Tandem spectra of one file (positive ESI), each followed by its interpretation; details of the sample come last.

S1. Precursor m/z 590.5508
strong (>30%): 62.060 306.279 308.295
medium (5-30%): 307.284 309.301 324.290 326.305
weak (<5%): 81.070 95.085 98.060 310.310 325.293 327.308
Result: C38H72NO3+; most likely C38H71NO3 as [M+H]+. No structure assigned. (p = 0.85). Eluted at 563 s.
Peak assignments: m/z 62.060 C2H8NO+ | m/z 306.279 C20H36NO+ | m/z 308.295 C20H38NO+ | m/z 324.290 C20H38NO2+ | m/z 326.305 C20H40NO2+

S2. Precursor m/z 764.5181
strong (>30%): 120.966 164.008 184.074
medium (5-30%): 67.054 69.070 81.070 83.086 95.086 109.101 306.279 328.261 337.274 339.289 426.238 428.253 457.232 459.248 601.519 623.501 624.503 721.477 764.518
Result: Ion formula probably C41H76NNaO8P+. (p = 0.78). Eluted at 569 s.
Peak assignments: m/z 67.054 C5H7+ | m/z 69.070 C5H9+ | m/z 81.070 C6H9+ | m/z 83.086 C6H11+ | m/z 95.086 C7H11+ | m/z 109.101 C8H13+ | m/z 164.008 C2H8NNaO4P+ | m/z 306.279 C20H36NO+ | m/z 328.261 C20H35NNaO+ | m/z 337.274 C21H37O3+ | m/z 339.289 C21H39O3+ | m/z 426.238 C20H38NNaO5P+ | m/z 428.253 C20H40NNaO5P+ | m/z 457.232 C21H39NaO7P+ | m/z 459.248 C21H41NaO7P+ | m/z 623.501 C39H68NaO4+ (C2H8NO4P lost) | m/z 721.477 C39H71NaO8P+ (C2H5N lost) | m/z 764.518 C41H76NNaO8P+ (precursor)

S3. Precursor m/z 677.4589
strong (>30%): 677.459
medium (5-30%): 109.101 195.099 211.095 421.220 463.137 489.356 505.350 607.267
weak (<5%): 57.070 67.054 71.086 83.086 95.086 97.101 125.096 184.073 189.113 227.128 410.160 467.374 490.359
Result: Ion formula probably C37H66NaO9+. Eluted at 567 s.
Peak assignments: m/z 57.070 C4H9+ | m/z 67.054 C5H7+ | m/z 71.086 C5H11+ | m/z 83.086 C6H11+ | m/z 95.086 C7H11+ | m/z 97.101 C7H13+ | m/z 109.101 C8H13+ | m/z 125.096 C8H13O+ | m/z 184.073 C9H12O4+• | m/z 189.113 C9H17O4+ | m/z 195.099 C9H16NaO3+ | m/z 211.095 C9H16NaO4+ | m/z 227.128 C12H19O4+ | m/z 421.220 C21H34NaO7+ | m/z 467.374 C28H51O5+ | m/z 489.356 C28H50NaO5+ (C9H16O4 lost) | m/z 505.350 C28H50NaO6+ (C9H16O3 lost) | m/z 677.459 C37H66NaO9+ (precursor)

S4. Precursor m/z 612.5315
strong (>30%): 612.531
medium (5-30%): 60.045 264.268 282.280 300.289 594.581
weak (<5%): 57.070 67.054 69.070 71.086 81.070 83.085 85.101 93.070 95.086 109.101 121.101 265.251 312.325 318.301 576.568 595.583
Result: Ion formula probably C38H71NNaO3+. Another ion of the same compound would help confirm this. (p = 0.75). Eluted at 560 s.
Peak assignments: m/z 57.070 C4H9+ | m/z 60.045 C2H6NO+ | m/z 67.054 C5H7+ | m/z 69.070 C5H9+ | m/z 71.086 C5H11+ | m/z 81.070 C6H9+ | m/z 83.085 C6H11+ | m/z 85.101 C6H13+ | m/z 93.070 C7H9+ | m/z 95.086 C7H11+ | m/z 109.101 C8H13+ | m/z 121.101 C9H13+ | m/z 264.268 C18H34N+ | m/z 265.251 C16H34NaO+ | m/z 282.280 C18H36NO+ | m/z 300.289 C18H38NO2+ | m/z 312.325 C20H42NO+ | m/z 318.301 C18H40NO3+ | m/z 612.531 C38H71NNaO3+ (precursor)

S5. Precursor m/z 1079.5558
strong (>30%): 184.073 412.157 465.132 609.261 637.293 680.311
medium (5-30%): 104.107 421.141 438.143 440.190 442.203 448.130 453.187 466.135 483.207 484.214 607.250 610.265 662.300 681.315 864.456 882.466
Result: Low-mass fragments fit 104.107 C5H14NO+. No formula scored well. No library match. Eluted at 569 s.

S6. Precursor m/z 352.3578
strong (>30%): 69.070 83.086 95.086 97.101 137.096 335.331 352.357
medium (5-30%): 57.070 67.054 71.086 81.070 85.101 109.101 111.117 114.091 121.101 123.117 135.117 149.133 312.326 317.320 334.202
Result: C23H46NO+; most likely C23H45NO as [M+H]+. No structure assigned. (p = 0.79). Eluted at 572 s.
Peak assignments: m/z 57.070 C4H9+ | m/z 67.054 C5H7+ | m/z 69.070 C5H9+ | m/z 71.086 C5H11+ | m/z 81.070 C6H9+ | m/z 83.086 C6H11+ | m/z 85.101 C6H13+ | m/z 95.086 C7H11+ | m/z 97.101 C7H13+ | m/z 109.101 C8H13+ | m/z 111.117 C8H15+ | m/z 114.091 C6H12NO+ | m/z 121.101 C9H13+ | m/z 123.117 C9H15+ | m/z 135.117 C10H15+ | m/z 137.096 C9H13O+ | m/z 149.133 C11H17+ | m/z 312.326 C20H42NO+ (C3H4 lost) | m/z 317.320 C23H41+ (H2O + NH3 lost) | m/z 335.331 C23H43O+ (NH3 lost) | m/z 352.357 C23H46NO+ (precursor)

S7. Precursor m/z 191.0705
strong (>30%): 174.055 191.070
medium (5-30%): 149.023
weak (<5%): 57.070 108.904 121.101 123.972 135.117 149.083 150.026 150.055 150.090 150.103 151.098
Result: Probably not a sample metabolite as such: calcium adduct ion, CaC5H15N2O3+. A better scan would help confirm this. (p = 0.73). Eluted at 564 s.

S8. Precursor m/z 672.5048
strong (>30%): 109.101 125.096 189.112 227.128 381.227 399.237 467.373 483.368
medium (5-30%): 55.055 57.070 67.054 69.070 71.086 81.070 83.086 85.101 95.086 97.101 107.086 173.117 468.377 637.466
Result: Ion formula probably C37H70NO9+. Eluted at 567 s.
Peak assignments: m/z 55.055 C4H7+ | m/z 57.070 C4H9+ | m/z 67.054 C5H7+ | m/z 69.070 C5H9+ | m/z 71.086 C5H11+ | m/z 81.070 C6H9+ | m/z 83.086 C6H11+ | m/z 85.101 C6H13+ | m/z 95.086 C7H11+ | m/z 97.101 C7H13+ | m/z 107.086 C8H11+ | m/z 109.101 C8H13+ | m/z 125.096 C8H13O+ | m/z 173.117 C9H17O3+ | m/z 189.112 C9H17O4+ | m/z 227.128 C12H19O4+ | m/z 399.237 C21H35O7+ | m/z 467.373 C28H51O5+ | m/z 483.368 C28H51O6+ (C9H19NO3 lost) | m/z 637.466 C37H65O8+ (H2O + NH3 lost)

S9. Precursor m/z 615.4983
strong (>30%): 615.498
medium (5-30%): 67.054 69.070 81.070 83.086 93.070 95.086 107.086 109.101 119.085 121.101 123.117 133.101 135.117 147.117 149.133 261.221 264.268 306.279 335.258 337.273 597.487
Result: Ion formula probably C39H67O5+. Eluted at 560 s.
Peak assignments: m/z 67.054 C5H7+ | m/z 69.070 C5H9+ | m/z 81.070 C6H9+ | m/z 83.086 C6H11+ | m/z 93.070 C7H9+ | m/z 95.086 C7H11+ | m/z 107.086 C8H11+ | m/z 109.101 C8H13+ | m/z 119.085 C9H11+ | m/z 121.101 C9H13+ | m/z 123.117 C9H15+ | m/z 133.101 C10H13+ | m/z 135.117 C10H15+ | m/z 147.117 C11H15+ | m/z 149.133 C11H17+ | m/z 261.221 C18H29O+ | m/z 335.258 C21H35O3+ | m/z 337.273 C21H37O3+ | m/z 597.487 C39H65O4+ (H2O lost) | m/z 615.498 C39H67O5+ (precursor)

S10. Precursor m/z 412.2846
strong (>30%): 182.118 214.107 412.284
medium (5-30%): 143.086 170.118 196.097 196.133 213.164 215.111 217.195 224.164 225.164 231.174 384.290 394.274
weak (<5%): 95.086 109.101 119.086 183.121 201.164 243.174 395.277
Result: Ion formula C26H38NO3+; adduct and structure open. Likely class: Prenol lipids. (p = 0.99). Eluted at 562 s.
Peak assignments: m/z 119.086 C9H11+ | m/z 143.086 C11H11+ | m/z 170.118 C9H16NO2+ | m/z 182.118 C10H16NO2+ | m/z 196.097 C10H14NO3+ | m/z 196.133 C11H18NO2+ | m/z 201.164 C15H21+ | m/z 213.164 C16H21+ (C10H17NO3 lost) | m/z 217.195 C16H25+ (C10H13NO3 lost) | m/z 224.164 C13H22NO2+ (C13H16O lost) | m/z 225.164 C17H21+ (C9H17NO3 lost) | m/z 231.174 C16H23O+ (C10H15NO2 lost) | m/z 243.174 C17H23O+ (C9H15NO2 lost) | m/z 384.290 C25H38NO2+ (CO lost) | m/z 394.274 C26H36NO2+ (H2O lost) | m/z 412.284 C26H38NO3+ (precursor)

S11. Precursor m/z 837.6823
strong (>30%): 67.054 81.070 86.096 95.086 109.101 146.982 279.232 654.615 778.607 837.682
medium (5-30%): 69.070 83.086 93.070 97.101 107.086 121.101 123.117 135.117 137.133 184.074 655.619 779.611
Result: C47H95N2NaO6P+; most likely C47H95N2O6P as [M+Na]+. No structure assigned. Likely class: Sphingolipids. (p = 0.84). Eluted at 571 s.
Peak assignments: m/z 67.054 C5H7+ | m/z 69.070 C5H9+ | m/z 81.070 C6H9+ | m/z 83.086 C6H11+ | m/z 86.096 C5H12N+ | m/z 93.070 C7H9+ | m/z 95.086 C7H11+ | m/z 97.101 C7H13+ | m/z 107.086 C8H11+ | m/z 109.101 C8H13+ | m/z 121.101 C9H13+ | m/z 123.117 C9H15+ | m/z 135.117 C10H15+ | m/z 137.133 C10H17+ | m/z 146.982 C2H5NaO4P+ | m/z 279.232 C18H31O2+ | m/z 654.615 C42H81NNaO2+ (C5H14NO4P lost) | m/z 778.607 C44H86NNaO6P+ (C3H9N lost) | m/z 837.682 C47H95N2NaO6P+ (precursor)

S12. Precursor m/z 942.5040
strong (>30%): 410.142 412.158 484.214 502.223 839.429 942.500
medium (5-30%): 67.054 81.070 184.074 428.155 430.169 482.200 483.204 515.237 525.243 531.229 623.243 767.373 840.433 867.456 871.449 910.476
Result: Precursor loses CH4O to 910.476. Low-mass fragments fit 81.070 C6H9+, 67.054 C5H7+. No formula scored well. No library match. Eluted at 561 s.

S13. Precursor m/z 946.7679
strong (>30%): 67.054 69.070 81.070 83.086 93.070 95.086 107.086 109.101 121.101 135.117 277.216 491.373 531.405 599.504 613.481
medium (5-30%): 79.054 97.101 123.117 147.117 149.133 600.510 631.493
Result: Ion formula probably C57H104NO9+. Eluted at 561 s.
Peak assignments: m/z 67.054 C5H7+ | m/z 69.070 C5H9+ | m/z 79.054 C6H7+ | m/z 81.070 C6H9+ | m/z 83.086 C6H11+ | m/z 93.070 C7H9+ | m/z 95.086 C7H11+ | m/z 97.101 C7H13+ | m/z 107.086 C8H11+ | m/z 109.101 C8H13+ | m/z 121.101 C9H13+ | m/z 123.117 C9H15+ | m/z 135.117 C10H15+ | m/z 147.117 C11H15+ | m/z 149.133 C11H17+ | m/z 277.216 C18H29O2+ | m/z 491.373 C30H51O5+ | m/z 531.405 C33H55O5+ | m/z 599.504 C39H67O4+ | m/z 631.493 C39H67O6+

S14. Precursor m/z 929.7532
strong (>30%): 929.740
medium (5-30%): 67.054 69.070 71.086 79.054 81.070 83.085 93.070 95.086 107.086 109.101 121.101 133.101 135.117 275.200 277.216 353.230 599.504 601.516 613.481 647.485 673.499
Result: Ion formula probably C59H102NaO6+. A better scan would help confirm this. (p = 0.63). Eluted at 565 s.
Peak assignments: m/z 67.054 C5H7+ | m/z 69.070 C5H9+ | m/z 71.086 C5H11+ | m/z 79.054 C6H7+ | m/z 81.070 C6H9+ | m/z 83.085 C6H11+ | m/z 93.070 C7H9+ | m/z 95.086 C7H11+ | m/z 107.086 C8H11+ | m/z 109.101 C8H13+ | m/z 121.101 C9H13+ | m/z 133.101 C10H13+ | m/z 135.117 C10H15+ | m/z 275.200 C18H27O2+ | m/z 277.216 C18H29O2+ | m/z 353.230 C18H34NaO5+ | m/z 599.504 C39H67O4+ | m/z 601.516 C37H70NaO4+

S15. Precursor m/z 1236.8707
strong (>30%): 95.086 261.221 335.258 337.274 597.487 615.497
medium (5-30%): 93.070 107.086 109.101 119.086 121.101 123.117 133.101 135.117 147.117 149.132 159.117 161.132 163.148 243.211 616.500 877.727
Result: Low-mass fragments fit 163.148 C12H19+, 161.132 C12H17+, 159.117 C12H15+, 149.132 C11H17+, 147.117 C11H15+, 135.117 C10H15+, 133.101 C10H13+, 123.117 C9H15+, 121.101 C9H13+, 119.086 C9H11+, 109.101 C8H13+, 107.086 C8H11+, 95.086 C7H11+, 93.070 C7H9+. No formula scored well. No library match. Eluted at 563 s.

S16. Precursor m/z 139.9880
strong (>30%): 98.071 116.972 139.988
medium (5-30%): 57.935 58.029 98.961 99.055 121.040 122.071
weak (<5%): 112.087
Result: No formula scored well. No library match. Eluted at 568 s.

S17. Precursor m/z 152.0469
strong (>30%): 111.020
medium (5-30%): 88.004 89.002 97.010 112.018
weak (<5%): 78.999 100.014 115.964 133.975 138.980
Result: Ranked ion formulas (unconfirmed): C4H11NO3P+ (score 0.08, explains 25%). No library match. Eluted at 570 s.

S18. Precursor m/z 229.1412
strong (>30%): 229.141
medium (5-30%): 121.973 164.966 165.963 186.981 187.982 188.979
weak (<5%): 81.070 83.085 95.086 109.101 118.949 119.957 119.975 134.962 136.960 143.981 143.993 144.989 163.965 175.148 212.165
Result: No formula scored well. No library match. Eluted at 562 s.

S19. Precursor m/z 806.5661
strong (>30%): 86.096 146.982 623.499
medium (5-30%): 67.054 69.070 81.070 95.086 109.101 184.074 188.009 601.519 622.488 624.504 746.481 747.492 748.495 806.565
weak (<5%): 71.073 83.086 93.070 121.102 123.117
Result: C44H82NNaO8P+; most likely C44H82NO8P as [M+Na]+. No structure assigned. Likely class: Glycerophospholipids. (p = 0.83). Eluted at 570 s.
Peak assignments: m/z 67.054 C5H7+ | m/z 69.070 C5H9+ | m/z 81.070 C6H9+ | m/z 83.086 C6H11+ | m/z 86.096 C5H12N+ | m/z 95.086 C7H11+ | m/z 109.101 C8H13+ | m/z 146.982 C2H5NaO4P+ | m/z 188.009 C4H8NNaO4P+ | m/z 601.519 C39H69O4+ | m/z 747.492 C41H73NaO8P+ (C3H9N lost) | m/z 806.565 C44H82NNaO8P+ (precursor)

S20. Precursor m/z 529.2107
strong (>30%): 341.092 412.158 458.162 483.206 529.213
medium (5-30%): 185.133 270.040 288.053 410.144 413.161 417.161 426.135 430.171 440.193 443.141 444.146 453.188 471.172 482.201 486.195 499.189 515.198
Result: Precursor loses CH2O2 to 483.206. No formula scored well. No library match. Eluted at 561 s.

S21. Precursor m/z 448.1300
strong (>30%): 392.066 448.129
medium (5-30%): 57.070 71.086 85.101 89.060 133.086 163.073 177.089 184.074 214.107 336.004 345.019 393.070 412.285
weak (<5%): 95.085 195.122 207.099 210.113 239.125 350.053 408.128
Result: Precursor loses C4H8 to 392.066. Low-mass fragments fit 89.060 C4H9O2+, 85.101 C6H13+, 71.086 C5H11+, 57.070 C4H9+. Commonly read as 89.060 (polyethylene glycol unit), though other structures fit. Ranked ion formulas (unconfirmed): C22H23N3NaO4S+ (score 0.12, explains 85%). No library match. Eluted at 565 s.

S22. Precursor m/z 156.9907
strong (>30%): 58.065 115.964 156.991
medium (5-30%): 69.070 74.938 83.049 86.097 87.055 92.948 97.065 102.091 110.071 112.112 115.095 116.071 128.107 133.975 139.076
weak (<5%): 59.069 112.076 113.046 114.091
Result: No formula scored well. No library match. Eluted at 567 s.

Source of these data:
MS platform: Q Exactive
Study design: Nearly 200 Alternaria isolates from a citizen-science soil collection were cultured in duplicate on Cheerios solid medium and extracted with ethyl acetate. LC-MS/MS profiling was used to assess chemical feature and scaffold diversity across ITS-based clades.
Run type: standard
Extract: ethyl acetate
Material: altertoxin II
Method: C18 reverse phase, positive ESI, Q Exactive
Study: Chemical and Genetic Fungal Diversity
